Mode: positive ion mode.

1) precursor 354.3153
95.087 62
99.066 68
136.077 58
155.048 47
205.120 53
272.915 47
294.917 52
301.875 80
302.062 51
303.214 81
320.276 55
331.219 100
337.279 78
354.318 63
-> Low-mass fragments fit 136.077 C8H10NO+, 99.066 C3H7N4+. tR 5.7 min.

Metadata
Source: Pan troglodytes
Acquired on: maXis
Preparation in this study: Skin swabs extracted; C18 reversed-phase LC-MS/MS, positive mode, maXis qTOF.
Sample metadata: method: C18 reversed-phase, positive mode, maXis; material: skin swab
Project: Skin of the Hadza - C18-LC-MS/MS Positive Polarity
